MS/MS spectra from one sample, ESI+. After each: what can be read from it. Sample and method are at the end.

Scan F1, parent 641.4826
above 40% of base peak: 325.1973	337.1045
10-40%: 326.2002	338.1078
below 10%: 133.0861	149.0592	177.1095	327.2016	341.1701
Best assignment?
Ion formula probably C33H69O11+. A better scan would help confirm this. Retention time: 7.7 min.

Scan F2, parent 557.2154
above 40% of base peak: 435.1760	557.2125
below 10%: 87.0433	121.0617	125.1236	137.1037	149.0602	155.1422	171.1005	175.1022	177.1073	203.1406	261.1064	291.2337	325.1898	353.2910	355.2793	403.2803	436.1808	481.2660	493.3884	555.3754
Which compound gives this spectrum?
Ion formula probably C31H34NaO8+. A better scan would help confirm this. Confidence 0.77. Retention time: 7.9 min.
Fragment ions: 87.0433 = C4H7O2+ | 121.0617 = C6H10NaO+ | 149.0602 = C9H9O2+ | 155.1422 = C10H19O+ | 171.1005 = C9H15O3+ | 203.1406 = C12H20NaO+ | 435.1760 = C24H28NaO6+ | 557.2125 = C31H34NaO8+ (precursor)

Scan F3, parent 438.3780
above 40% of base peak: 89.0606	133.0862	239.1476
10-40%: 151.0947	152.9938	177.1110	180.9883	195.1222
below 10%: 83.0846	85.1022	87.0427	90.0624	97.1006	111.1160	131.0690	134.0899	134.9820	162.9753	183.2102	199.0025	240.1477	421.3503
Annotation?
Ion formula probably C23H52NO6+. A better scan would help confirm this. Confidence 0.72. Retention time: 7.9 min.
Fragment ions: 83.0846 = C6H11+ | 195.1222 = C8H19O5+ | 239.1476 = C10H23O6+
Ranked candidates for C23H48O6 [M+NH4]+: 2-[2-[2-[2-(2-tridecoxyethoxy)ethoxy]ethoxy]ethoxy]ethanol, CCCCCCCCCCCCCOCCOCCOCCOCCOCCO (0.24) | something else (0.76)

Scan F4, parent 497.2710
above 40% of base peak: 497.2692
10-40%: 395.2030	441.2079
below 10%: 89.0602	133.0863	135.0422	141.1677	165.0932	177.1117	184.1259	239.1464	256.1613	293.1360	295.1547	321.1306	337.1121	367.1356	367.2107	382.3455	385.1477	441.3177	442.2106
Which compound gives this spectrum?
Likely formula C24H42O9 ([M+Na]+, ion C24H42NaO9+). Another ion of the same compound would help confirm this. Confidence 0.89. Retention time: 8.0 min.
Fragment ions: 89.0602 = C4H9O2+ | 133.0863 = C6H13O3+ | 135.0422 = C6H8NaO2+ | 177.1117 = C8H17O4+ | 293.1360 = C14H22NaO5+ | 295.1547 = C16H23O5+ | 321.1306 = C15H22NaO6+ | 367.1356 = C16H24NaO8+ | 367.2107 = C20H31O6+ | 385.1477 = C16H26NaO9+ | 395.2030 = C19H32NaO7+ | 441.2079 = C20H34NaO9+ (loss of C4H8) | 497.2692 = C24H42NaO9+ (precursor)

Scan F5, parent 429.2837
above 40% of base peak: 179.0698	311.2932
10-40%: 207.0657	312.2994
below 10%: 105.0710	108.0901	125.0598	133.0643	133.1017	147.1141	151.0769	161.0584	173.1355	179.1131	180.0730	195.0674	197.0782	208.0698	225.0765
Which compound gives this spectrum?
Likely formula C23H40O7 ([M+H]+, ion C23H41O7+). A better scan would help confirm this. Confidence 0.76. Retention time: 8.0 min.
Fragment ions: 125.0598 = C7H9O2+ | 133.0643 = C9H9O+ | 179.0698 = C10H11O3+ | 207.0657 = C11H11O4+ | 311.2932 = C20H39O2+

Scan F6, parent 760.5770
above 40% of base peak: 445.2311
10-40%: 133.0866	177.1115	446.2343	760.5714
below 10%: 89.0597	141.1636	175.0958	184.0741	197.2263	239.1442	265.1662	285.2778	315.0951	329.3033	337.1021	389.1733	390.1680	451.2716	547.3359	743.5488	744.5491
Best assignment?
Ion formula probably C38H82NO13+. Much of the strong signal is not assigned to this ion. Retention time: 7.9 min.

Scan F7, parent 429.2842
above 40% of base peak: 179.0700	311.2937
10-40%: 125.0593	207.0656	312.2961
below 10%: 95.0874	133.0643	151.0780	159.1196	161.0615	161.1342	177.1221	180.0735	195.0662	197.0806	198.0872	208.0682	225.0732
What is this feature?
Ion formula probably C23H41O7+. A better scan would help confirm this. Confidence 0.53. Retention time: 7.9 min.
Fragment ions: 125.0593 = C7H9O2+ | 179.0700 = C10H11O3+ | 197.0806 = C10H13O4+ | 207.0656 = C11H11O4+ | 311.2937 = C20H39O2+

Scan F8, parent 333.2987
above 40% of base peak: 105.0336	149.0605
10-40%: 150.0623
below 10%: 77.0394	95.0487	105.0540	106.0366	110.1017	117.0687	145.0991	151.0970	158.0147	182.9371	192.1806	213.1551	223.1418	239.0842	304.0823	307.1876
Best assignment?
Ion formula probably C19H41O4+. A better scan would help confirm this. Retention time: 7.8 min.

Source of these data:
Species: Homo sapiens
Instrument: maXis
Study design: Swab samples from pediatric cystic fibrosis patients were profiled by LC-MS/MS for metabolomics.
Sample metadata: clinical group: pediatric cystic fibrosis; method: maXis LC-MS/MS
Project: Pediatric CF samples
Keywords: Cystic fibrosis, pediatric
Repository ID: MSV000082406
